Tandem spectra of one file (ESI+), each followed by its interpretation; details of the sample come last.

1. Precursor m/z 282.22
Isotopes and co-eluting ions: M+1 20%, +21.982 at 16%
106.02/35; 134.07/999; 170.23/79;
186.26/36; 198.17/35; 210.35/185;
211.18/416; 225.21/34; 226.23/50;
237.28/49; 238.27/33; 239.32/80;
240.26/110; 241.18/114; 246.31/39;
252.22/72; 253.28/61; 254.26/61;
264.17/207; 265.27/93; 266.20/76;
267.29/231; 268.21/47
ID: Best ion formula, uncertain: C20H28N+. The call may need more than this one scan. RT = 1367 s Collision energy 35.

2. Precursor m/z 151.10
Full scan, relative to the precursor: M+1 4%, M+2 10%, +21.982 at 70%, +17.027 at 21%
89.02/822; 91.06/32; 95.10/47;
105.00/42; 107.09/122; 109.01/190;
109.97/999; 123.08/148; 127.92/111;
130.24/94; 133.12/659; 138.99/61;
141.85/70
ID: Best ion formula, uncertain: C6H15O4+. The call may need more than this one scan. RT = 1369 s Collision energy 35.

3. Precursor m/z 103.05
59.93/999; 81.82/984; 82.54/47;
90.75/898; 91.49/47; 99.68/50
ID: Best ion formula, uncertain: C3H7N2O2+. The call may need more than this one scan. RT = 1379 s Collision energy 35.

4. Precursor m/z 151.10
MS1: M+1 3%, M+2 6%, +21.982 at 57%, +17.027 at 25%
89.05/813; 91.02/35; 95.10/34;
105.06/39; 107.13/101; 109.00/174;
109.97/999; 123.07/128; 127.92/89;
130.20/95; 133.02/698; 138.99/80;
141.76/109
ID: Best ion formula, uncertain: C6H15O4+. The call may need more than this one scan. RT = 1407 s Collision energy 35.

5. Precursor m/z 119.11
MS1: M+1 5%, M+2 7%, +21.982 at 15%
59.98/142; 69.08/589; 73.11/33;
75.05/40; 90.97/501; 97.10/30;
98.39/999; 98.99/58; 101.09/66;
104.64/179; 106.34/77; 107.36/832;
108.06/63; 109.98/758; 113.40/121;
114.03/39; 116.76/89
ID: Best ion formula, uncertain: C6H15O2+. The call may need more than this one scan. RT = 1416 s Collision energy 35.

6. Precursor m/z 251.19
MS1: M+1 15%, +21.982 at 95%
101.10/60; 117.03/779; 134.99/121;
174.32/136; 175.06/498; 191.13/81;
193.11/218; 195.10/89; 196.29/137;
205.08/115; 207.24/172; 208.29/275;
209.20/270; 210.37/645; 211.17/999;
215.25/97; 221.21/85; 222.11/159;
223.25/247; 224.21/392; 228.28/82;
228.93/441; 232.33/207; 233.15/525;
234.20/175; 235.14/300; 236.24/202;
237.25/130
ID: Best ion formula, uncertain: C12H27O5+. The call may need more than this one scan. RT = 1471 s Collision energy 35.

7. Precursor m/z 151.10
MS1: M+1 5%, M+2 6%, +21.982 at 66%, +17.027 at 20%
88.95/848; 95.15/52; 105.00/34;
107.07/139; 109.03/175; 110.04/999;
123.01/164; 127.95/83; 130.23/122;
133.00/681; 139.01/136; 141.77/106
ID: Best ion formula, uncertain: C6H15O4+. The call may need more than this one scan. RT = 1473 s Collision energy 35.

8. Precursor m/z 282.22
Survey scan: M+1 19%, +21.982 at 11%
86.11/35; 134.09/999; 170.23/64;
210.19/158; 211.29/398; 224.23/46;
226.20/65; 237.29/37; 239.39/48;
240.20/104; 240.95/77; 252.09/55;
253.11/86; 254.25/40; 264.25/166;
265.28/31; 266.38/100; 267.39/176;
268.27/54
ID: Best ion formula, uncertain: C20H28N+. The call may need more than this one scan. RT = 1499 s Collision energy 35.

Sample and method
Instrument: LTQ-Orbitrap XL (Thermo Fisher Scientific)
Sample: a blank or control run
Title: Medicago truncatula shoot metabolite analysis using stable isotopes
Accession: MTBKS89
